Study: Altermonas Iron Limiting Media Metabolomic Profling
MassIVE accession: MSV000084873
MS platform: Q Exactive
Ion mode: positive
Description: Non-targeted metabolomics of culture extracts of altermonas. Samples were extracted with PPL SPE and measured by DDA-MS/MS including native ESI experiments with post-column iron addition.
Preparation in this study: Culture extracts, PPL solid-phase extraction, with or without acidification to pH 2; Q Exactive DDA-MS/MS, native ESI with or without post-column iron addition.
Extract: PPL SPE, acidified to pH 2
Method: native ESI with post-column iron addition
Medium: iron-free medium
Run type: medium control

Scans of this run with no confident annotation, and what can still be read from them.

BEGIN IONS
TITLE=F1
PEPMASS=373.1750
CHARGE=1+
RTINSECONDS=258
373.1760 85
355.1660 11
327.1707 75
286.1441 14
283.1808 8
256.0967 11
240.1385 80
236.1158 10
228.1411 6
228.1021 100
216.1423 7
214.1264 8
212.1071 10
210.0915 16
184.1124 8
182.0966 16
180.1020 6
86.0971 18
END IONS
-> Likely formula C20H24N2O5 ([M+H]+, ion C20H25N2O5+). Class: Carboxylic acids and derivatives.
Annotated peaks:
  86.0971 = C5H12N+
  180.1020 = C10H14NO2+
  182.0966 = C13H12N+
  184.1124 = C13H14N+
  210.0915 = C14H12NO+
  212.1071 = C14H14NO+
  228.1021 = C14H14NO2+
  240.1385 = C16H18NO+
  256.0967 = C15H14NO3+
  283.1808 = C18H23N2O+
  286.1441 = C17H20NO3+
  327.1707 = C19H23N2O3+
  355.1660 = C20H23N2O4+
  373.1760 = precursor

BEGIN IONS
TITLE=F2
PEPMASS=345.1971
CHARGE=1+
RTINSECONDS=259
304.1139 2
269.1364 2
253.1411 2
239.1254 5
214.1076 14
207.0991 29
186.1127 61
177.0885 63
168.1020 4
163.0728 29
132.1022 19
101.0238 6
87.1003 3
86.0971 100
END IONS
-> By mass alone: 132.1022 C6H14NO2+, 101.0238 C4H5O3+, 86.0971 C5H12N+. No formula scored well. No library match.

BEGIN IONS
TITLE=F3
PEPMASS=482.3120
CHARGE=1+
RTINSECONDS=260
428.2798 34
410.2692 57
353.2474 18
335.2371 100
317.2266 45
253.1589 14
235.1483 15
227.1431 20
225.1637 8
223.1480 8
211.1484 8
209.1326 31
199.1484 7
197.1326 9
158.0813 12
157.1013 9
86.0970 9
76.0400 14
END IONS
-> Precursor loses 3 H2O to 428.2798. Ranked ion formulas (unconfirmed): C26H44NO7+, score 0.83. If C26H44NO7+: main product ions: 428.2798 C26H38NO4+, 410.2692 C26H36NO3+, 353.2474 C24H33O2+, 335.2371 C24H31O+, 317.2266 C24H29+, 253.1589 C18H21O+, 235.1483 C18H19+, 227.1431 C16H19O+, 225.1637 C17H21+, 223.1480 C17H19+, 211.1484 C16H19+, 209.1326 C16H17+, 199.1484 C15H19+, 197.1326 C15H17+, 158.0813 C7H12NO3+, 157.1013 C12H13+, 86.0970 C5H12N+, 76.0400 C2H6NO2+. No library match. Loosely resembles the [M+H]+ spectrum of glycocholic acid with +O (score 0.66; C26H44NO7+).

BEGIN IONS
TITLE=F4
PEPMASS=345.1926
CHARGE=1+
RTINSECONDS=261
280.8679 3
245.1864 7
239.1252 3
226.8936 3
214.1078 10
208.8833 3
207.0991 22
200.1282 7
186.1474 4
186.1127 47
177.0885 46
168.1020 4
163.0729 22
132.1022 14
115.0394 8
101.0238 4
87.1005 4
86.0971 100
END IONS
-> By mass alone: 132.1022 C6H14NO2+, 115.0394 C5H7O3+, 86.0971 C5H12N+. No formula scored well. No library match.

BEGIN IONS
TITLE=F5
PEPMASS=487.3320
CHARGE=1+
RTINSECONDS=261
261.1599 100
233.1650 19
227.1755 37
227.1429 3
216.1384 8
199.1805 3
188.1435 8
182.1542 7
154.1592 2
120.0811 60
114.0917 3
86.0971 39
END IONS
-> Ranked ion formulas (unconfirmed): C32H43N2O2+, score 0.77. If right, neutral C32H42N2O2, [M+H]+. If C32H43N2O2+: peaks explained: 261.1599 C15H21N2O2+, 233.1650 C14H21N2O+, 227.1755 C12H23N2O2+, 216.1384 C14H18NO+, 188.1435 C13H18N+, 182.1542 C11H20NO+, 120.0811 C8H10N+, 86.0971 C5H12N+. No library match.

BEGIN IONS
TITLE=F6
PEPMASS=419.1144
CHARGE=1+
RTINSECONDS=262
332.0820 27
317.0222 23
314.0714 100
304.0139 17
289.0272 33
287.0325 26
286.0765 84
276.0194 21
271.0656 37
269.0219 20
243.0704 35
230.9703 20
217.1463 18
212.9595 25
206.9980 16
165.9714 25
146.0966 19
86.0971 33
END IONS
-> By mass alone: 146.0966 C10H12N+, 86.0971 C5H12N+. No formula scored well. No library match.

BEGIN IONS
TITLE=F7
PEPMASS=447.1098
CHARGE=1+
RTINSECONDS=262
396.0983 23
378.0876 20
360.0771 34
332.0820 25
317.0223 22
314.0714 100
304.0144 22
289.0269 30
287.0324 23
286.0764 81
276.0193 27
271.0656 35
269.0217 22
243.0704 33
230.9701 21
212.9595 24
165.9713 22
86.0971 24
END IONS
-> By mass alone: 86.0971 C5H12N+. No formula scored well. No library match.

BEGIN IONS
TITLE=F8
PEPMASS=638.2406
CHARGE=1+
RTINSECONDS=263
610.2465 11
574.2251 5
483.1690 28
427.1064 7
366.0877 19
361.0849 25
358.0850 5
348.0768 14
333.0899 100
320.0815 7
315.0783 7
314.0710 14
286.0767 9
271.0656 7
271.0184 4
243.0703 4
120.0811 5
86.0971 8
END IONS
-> Precursor loses CO to 610.2465. Ranked ion formulas (unconfirmed): C25H40N3O16+, score 0.75. If right, neutral C25H39N3O16, [M+H]+. If C25H40N3O16+: assigned ions: 610.2465 C24H40N3O15+, 574.2251 C24H36N3O13+, 483.1690 C14H31N2O16+, 427.1064 C10H23N2O16+, 366.0877 C9H20NO14+, 315.0783 C19H11N2O3+, 286.0767 C8H16NO10+, 271.0656 C8H15O10+, 120.0811 C8H10N+, 86.0971 C5H12N+. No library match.

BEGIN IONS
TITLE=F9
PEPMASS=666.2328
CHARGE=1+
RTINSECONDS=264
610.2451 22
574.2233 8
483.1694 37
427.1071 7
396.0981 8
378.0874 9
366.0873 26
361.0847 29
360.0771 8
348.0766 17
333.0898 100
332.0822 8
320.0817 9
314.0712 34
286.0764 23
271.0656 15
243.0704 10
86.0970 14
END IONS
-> By mass alone: 86.0970 C5H12N+. Ranked ion formulas (unconfirmed): C24H41N3NaO17+, score 0.20; C30H40N3O12S+, score 0.11. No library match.

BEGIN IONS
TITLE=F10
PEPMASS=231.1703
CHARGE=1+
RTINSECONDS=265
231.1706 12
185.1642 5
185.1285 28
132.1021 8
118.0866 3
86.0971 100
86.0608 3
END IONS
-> [M+H]+ of C11H22N2O3; a weak lead is H-Ile-Val-OH, CCC(C)C(N)C(=O)NC(C(=O)O)C(C)C or something close to it. Class: Carboxylic acids and derivatives.
Structure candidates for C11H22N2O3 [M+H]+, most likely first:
  H-Ile-Val-OH, CCC(C)C(N)C(=O)NC(C(=O)O)C(C)C 0.25
  Leucylvaline, CC(C)CC(N)C(=O)NC(C(=O)O)C(C)C 0.06
  other 0.69
Annotated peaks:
  86.0971 = C5H12N+
  132.1021 = C6H14NO2+
  185.1285 = C9H17N2O2+
  185.1642 = C10H21N2O+
  231.1706 = precursor

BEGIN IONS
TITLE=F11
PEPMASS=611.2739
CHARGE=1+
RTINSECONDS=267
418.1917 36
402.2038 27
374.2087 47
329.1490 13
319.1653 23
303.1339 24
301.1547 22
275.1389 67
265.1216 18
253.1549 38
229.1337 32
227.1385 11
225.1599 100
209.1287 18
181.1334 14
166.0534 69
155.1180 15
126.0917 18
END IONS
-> By mass alone: 155.1180 C8H15N2O+, 126.0917 C7H12NO+. No formula scored well. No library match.

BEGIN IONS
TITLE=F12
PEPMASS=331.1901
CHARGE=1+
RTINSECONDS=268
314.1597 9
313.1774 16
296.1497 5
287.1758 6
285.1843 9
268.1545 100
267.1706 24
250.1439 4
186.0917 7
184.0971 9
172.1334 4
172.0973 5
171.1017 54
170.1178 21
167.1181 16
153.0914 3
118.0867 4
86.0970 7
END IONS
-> Tentative composition C20H27O4+. This spectrum alone may not be enough to confirm it. Much of the strong signal is not assigned to this ion.

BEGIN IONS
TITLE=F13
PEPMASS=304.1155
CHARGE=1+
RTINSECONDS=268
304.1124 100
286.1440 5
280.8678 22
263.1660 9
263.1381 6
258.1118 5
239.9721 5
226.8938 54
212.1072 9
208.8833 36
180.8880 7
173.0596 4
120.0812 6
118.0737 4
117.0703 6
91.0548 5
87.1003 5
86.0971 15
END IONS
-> By mass alone: 120.0812 C8H10N+, 117.0703 C9H9+, 91.0548 C7H7+, 86.0971 C5H12N+. No formula scored well. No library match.

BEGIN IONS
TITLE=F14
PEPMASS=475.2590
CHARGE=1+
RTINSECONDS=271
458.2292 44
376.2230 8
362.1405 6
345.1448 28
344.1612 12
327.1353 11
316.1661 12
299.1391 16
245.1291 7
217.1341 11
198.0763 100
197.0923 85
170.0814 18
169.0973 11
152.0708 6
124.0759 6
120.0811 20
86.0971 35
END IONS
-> By mass alone: 170.0814 C8H12NO3+, 152.0708 C8H10NO2+, 124.0759 C7H10NO+, 120.0811 C8H10N+, 86.0971 C5H12N+. No formula scored well. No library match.

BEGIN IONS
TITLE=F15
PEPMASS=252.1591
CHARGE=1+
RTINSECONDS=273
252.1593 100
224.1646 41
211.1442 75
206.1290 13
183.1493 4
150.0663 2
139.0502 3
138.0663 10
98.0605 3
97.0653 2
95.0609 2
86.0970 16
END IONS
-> Precursor loses CO to 224.1646. By mass alone: 86.0970 C5H12N+. No formula scored well. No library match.

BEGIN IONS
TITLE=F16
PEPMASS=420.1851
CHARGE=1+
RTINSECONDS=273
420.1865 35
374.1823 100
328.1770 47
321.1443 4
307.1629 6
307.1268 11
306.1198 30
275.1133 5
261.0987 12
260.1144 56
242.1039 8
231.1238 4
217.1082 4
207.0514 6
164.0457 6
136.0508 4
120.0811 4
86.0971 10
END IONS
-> By mass alone: 86.0971 C5H12N+. Ranked ion formulas (unconfirmed): C18H30NO10+, score 0.42. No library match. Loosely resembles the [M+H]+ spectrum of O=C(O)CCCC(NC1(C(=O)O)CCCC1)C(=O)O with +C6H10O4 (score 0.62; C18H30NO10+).

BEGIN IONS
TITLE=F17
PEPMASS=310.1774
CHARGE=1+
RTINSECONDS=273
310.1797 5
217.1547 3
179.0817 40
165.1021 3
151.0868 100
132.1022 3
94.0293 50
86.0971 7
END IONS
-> By mass alone: 151.0868 C8H11N2O+, 94.0293 C5H4NO+, 86.0971 C5H12N+. Ranked ion formulas (unconfirmed): C15H24N3O4+, score 0.20. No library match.

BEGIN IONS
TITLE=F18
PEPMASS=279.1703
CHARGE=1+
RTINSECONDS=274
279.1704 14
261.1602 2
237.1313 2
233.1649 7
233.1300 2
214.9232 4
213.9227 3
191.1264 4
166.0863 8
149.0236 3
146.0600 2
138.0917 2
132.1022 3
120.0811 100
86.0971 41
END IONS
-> [M+H]+ of C15H22N2O3; a weak lead is H-Phe-Leu-OH, CC(C)CC(NC(=O)C(N)Cc1ccccc1)C(=O)O or something close to it. Class: Carboxylic acids and derivatives.
Annotated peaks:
  86.0971 = C5H12N+
  120.0811 = C8H10N+
  166.0863 = C9H12NO2+
  233.1649 = C14H21N2O+
  279.1704 = precursor

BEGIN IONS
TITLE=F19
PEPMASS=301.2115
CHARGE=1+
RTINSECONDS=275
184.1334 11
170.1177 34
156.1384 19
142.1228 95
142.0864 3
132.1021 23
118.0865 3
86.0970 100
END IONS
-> [M+H]+ of C15H28N2O4; a weak lead is CCCC(=O)NC(C(=O)NC(C(=O)O)C(C)C)C(C)CC or something close to it. Class: Carboxylic acids and derivatives.
Structure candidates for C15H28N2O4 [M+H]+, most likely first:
  CCCC(=O)NC(C(=O)NC(C(=O)O)C(C)C)C(C)CC 0.19
  CCCC(=O)NC(C(=O)NC(C(=O)O)C(C)CC)C(C)C 0.04
  other 0.77
Annotated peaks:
  86.0970 = C5H12N+
  132.1021 = C6H14NO2+
  142.1228 = C8H16NO+
  156.1384 = C9H18NO+
  170.1177 = C9H16NO2+
  184.1334 = C10H18NO2+

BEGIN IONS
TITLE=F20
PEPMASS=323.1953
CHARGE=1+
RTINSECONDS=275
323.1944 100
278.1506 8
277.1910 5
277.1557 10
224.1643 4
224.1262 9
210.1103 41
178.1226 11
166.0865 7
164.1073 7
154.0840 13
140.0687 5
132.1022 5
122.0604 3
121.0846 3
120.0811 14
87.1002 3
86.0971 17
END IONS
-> Tentative composition C15H28N2NaO4+.
Annotated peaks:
  86.0971 = C5H12N+
  120.0811 = C8H10N+
  122.0604 = C7H8NO+
  132.1022 = C6H14NO2+
  140.0687 = C5H11NNaO2+
  154.0840 = C6H13NNaO2+
  164.1073 = C10H14NO+
  166.0865 = C9H12NO2+
  178.1226 = C11H16NO+
  210.1103 = C9H17NNaO3+
  224.1262 = C10H19NNaO3+
  224.1643 = C13H22NO2+
  323.1944 = precursor

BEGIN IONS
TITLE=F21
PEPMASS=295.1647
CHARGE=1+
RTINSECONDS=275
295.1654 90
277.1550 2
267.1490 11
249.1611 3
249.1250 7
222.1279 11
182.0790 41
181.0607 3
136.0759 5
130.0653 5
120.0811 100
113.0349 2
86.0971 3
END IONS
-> By mass alone: 130.0653 C9H8N+, 120.0811 C8H10N+. No formula scored well. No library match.

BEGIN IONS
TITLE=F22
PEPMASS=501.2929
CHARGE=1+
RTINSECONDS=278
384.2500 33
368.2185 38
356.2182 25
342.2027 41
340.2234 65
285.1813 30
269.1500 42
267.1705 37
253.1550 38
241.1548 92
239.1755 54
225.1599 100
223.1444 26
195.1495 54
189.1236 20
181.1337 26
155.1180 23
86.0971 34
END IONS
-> By mass alone: 155.1180 C8H15N2O+, 86.0971 C5H12N+. Ranked ion formulas (unconfirmed): C23H41N4O8+, score 0.14. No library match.

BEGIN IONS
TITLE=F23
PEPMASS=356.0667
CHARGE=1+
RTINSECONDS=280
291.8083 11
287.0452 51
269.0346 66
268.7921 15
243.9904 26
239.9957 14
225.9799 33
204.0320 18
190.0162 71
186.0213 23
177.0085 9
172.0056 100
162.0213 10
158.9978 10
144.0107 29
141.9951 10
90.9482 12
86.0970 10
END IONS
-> Probably not a sample metabolite as such: iron adduct ion, FeC13H20N2O6+.

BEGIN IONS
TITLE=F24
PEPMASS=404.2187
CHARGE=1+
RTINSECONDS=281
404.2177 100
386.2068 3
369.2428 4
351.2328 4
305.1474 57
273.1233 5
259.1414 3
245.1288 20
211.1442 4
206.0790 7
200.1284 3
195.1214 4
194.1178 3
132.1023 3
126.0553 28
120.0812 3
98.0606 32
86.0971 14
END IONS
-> Tentative composition C21H30N3O5+. This ion alone may not settle the call.
Annotated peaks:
  86.0971 = C5H12N+
  98.0606 = C5H8NO+
  120.0812 = C8H10N+
  126.0553 = C6H8NO2+
  132.1023 = C6H14NO2+
  194.1178 = C11H16NO2+
  200.1284 = C10H18NO3+
  211.1442 = C11H19N2O2+
  245.1288 = C14H17N2O2+
  273.1233 = C15H17N2O3+
  386.2068 = C21H28N3O4+
  404.2177 = precursor

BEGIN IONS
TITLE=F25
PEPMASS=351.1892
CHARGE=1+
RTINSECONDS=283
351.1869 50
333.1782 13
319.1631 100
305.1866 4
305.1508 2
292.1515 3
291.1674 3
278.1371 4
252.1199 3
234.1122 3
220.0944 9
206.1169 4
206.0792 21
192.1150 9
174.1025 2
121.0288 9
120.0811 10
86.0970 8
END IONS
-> Precursor loses H2O to 333.1782, CH4O to 319.1631. By mass alone: 120.0811 C8H10N+, 86.0970 C5H12N+. Ranked ion formulas (unconfirmed): C16H28N2NaO5+, score 0.30. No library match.
